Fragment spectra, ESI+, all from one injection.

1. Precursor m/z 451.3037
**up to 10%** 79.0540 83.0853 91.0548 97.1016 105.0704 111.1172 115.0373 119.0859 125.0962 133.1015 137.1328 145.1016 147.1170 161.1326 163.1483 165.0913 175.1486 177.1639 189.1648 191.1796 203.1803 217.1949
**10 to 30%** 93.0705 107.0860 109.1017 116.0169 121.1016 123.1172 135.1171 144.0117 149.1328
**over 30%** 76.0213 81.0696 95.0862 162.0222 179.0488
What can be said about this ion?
Low-mass fragments fit 163.1483 C12H19+, 161.1326 C12H17+, 149.1328 C11H17+, 147.1170 C11H15+, 137.1328 C10H17+, 135.1171 C10H15+, 133.1015 C10H13+, 123.1172 C9H15+, 121.1016 C9H13+, 119.0859 C9H11+, 109.1017 C8H13+, 107.0860 C8H11+, 105.0704 C8H9+, 97.1016 C7H13+, 95.0862 C7H11+, 93.0705 C7H9+, 83.0853 C6H11+, 81.0696 C6H9+, 79.0540 C6H7+. tR 548 s.

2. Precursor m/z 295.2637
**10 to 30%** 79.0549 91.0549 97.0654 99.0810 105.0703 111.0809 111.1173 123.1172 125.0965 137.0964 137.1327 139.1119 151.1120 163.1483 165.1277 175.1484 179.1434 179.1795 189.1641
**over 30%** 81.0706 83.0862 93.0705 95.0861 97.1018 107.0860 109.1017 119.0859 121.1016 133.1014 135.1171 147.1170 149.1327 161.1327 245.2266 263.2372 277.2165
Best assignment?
Tentatively the lipid FA 18:1;O methyl ester (C19H36O3, [M+H-H2O]+). tR 550 s.
Assigned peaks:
  m/z 79.0549 C6H7+
  m/z 81.0706 C6H9+
  m/z 83.0862 C6H11+
  m/z 91.0549 C7H7+
  m/z 93.0705 C7H9+
  m/z 95.0861 C7H11+
  m/z 97.0654 C6H9O+
  m/z 97.1018 C7H13+
  m/z 99.0810 C6H11O+
  m/z 105.0703 C8H9+
  m/z 107.0860 C8H11+
  m/z 109.1017 C8H13+
  m/z 111.0809 C7H11O+
  m/z 111.1173 C8H15+
  m/z 119.0859 C9H11+
  m/z 121.1016 C9H13+
  m/z 123.1172 C9H15+
  m/z 125.0965 C8H13O+
  m/z 133.1014 C10H13+
  m/z 135.1171 C10H15+
  m/z 137.0964 C9H13O+
  m/z 137.1327 C10H17+
  m/z 139.1119 C9H15O+
  m/z 147.1170 C11H15+
  m/z 149.1327 C11H17+
  m/z 151.1120 C10H15O+
  m/z 161.1327 C12H17+
  m/z 163.1483 C12H19+
  m/z 165.1277 C11H17O+
  m/z 179.1434 C12H19O+
  m/z 179.1795 C13H23+
  m/z 245.2266 C18H29+ (loss of CH6O2)
  m/z 263.2372 C18H31O+ (loss of CH4O)

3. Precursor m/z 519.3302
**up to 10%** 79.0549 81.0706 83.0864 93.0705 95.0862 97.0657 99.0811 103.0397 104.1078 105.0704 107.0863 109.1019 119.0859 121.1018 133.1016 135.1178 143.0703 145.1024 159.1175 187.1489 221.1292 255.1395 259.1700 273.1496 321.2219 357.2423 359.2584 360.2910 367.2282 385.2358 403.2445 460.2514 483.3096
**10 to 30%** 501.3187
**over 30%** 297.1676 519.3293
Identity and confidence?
Precursor loses H2O to 501.3187, 2 H2O to 483.3096. Low-mass fragments fit 159.1175 C12H15+, 145.1024 C11H13+, 135.1178 C10H15+, 133.1016 C10H13+, 121.1018 C9H13+, 119.0859 C9H11+, 109.1019 C8H13+, 107.0863 C8H11+, 105.0704 C8H9+, 104.1078 C5H14NO+, 103.0397 C4H7O3+, 99.0811 C6H11O+, 97.0657 C6H9O+, 95.0862 C7H11+, 93.0705 C7H9+, 83.0864 C6H11+, 81.0706 C6H9+, 79.0549 C6H7+. Often a marker: 104.1078 (choline); isomers are possible. Formula candidates: C25H47N2O9+ (96% of fragment height). tR 553 s.

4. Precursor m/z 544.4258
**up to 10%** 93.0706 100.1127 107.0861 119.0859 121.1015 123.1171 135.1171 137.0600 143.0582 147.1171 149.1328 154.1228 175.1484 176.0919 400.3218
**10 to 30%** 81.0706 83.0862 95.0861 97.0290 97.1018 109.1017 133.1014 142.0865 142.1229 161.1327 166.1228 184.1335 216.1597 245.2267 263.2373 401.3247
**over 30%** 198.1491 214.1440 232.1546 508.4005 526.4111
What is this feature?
Low-mass fragments fit 161.1327 C12H17+, 149.1328 C11H17+, 147.1171 C11H15+, 135.1171 C10H15+, 133.1014 C10H13+, 123.1171 C9H15+, 121.1015 C9H13+, 119.0859 C9H11+, 109.1017 C8H13+, 107.0861 C8H11+, 100.1127 C6H14N+, 97.1018 C7H13+, 97.0290 C5H5O2+, 95.0861 C7H11+, 93.0706 C7H9+, 83.0862 C6H11+, 81.0706 C6H9+. tR 554 s.

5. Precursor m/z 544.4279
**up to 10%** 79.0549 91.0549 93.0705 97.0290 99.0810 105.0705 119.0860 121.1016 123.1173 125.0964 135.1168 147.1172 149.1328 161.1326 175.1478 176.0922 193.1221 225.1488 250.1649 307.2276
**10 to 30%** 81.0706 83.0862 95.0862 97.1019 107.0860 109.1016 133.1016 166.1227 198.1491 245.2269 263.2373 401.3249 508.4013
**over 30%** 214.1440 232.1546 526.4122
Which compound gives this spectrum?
Low-mass fragments fit 161.1326 C12H17+, 149.1328 C11H17+, 147.1172 C11H15+, 135.1168 C10H15+, 133.1016 C10H13+, 123.1173 C9H15+, 121.1016 C9H13+, 119.0860 C9H11+, 109.1016 C8H13+, 107.0860 C8H11+, 105.0705 C8H9+, 99.0810 C6H11O+, 97.1019 C7H13+, 97.0290 C5H5O2+, 95.0862 C7H11+, 93.0705 C7H9+, 91.0549 C7H7+, 83.0862 C6H11+, 81.0706 C6H9+, 79.0549 C6H7+. tR 557 s.

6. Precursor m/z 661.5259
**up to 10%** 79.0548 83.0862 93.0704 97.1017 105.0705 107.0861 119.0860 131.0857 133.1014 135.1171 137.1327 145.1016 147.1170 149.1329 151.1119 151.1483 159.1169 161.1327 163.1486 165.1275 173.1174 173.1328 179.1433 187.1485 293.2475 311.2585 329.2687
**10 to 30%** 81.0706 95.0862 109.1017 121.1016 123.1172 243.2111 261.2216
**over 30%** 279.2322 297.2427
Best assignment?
Formula candidates: C37H73O9+ (100% of fragment height). The first would be C37H72O9 as [M+H]+. If C37H73O9+: main product ions: 329.2687 C19H37O4+, 311.2585 C19H35O3+, 297.2427 C18H33O3+, 279.2322 C18H31O2+, 261.2216 C18H29O+, 243.2111 C18H27+, 179.1433 C12H19O+, 173.1328 C13H17+, 165.1275 C11H17O+, 161.1327 C12H17+, 149.1329 C11H17+, 147.1170 C11H15+, 137.1327 C10H17+, 135.1171 C10H15+, 133.1014 C10H13+, 123.1172 C9H15+, 121.1016 C9H13+, 119.0860 C9H11+, 109.1017 C8H13+, 107.0861 C8H11+, 97.1017 C7H13+, 95.0862 C7H11+, 93.0704 C7H9+, 83.0862 C6H11+, 81.0706 C6H9+. tR 558 s.

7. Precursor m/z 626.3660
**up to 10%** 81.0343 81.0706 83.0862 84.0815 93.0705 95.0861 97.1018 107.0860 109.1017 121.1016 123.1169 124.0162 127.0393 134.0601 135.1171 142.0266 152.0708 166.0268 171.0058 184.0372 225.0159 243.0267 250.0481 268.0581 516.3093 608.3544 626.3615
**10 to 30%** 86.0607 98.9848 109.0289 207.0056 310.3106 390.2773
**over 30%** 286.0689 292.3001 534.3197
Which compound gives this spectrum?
Tentative composition C29H57NO11P+. tR 560 s.
Assigned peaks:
  m/z 81.0706 C6H9+
  m/z 84.0815 C5H10N+
  m/z 86.0607 C4H8NO+
  m/z 95.0861 C7H11+
  m/z 98.9848 H4O4P+
  m/z 109.0289 C6H5O2+
  m/z 109.1017 C8H13+
  m/z 184.0372 C4H11NO5P+
  m/z 207.0056 C6H8O6P+
  m/z 225.0159 C6H10O7P+
  m/z 243.0267 C6H12O8P+
  m/z 268.0581 C8H15NO7P+
  m/z 286.0689 C8H17NO8P+
  m/z 292.3001 C20H38N+
  m/z 310.3106 C20H40NO+
  m/z 390.2773 C20H41NO4P+
  m/z 516.3093 C26H47NO7P+
  m/z 534.3197 C26H49NO8P+ (loss of C3H8O3)
  m/z 608.3544 C29H55NO10P+ (loss of H2O)
  m/z 626.3615 C29H57NO11P+ precursor

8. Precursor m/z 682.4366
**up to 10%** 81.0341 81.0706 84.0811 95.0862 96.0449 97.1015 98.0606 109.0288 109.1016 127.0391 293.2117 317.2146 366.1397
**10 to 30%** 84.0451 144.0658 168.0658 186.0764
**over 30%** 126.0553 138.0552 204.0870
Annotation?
Tentative composition C33H64NO13+. This scan alone may not settle the call. tR 564 s.
Assigned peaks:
  m/z 168.0658 C8H10NO3+
  m/z 186.0764 C8H12NO4+
  m/z 204.0870 C8H14NO5+

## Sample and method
Organism or sample type: Mus musculus
MS platform: Q Exactive
Preparation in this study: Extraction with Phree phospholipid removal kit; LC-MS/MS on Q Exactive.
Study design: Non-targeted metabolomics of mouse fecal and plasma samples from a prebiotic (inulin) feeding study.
This injection: treatment: inulin prebiotic; material: feces; extract: Phree phospholipid removal kit
Project: Plasma and Fecal Samples
Tags: metabolomics, plasma
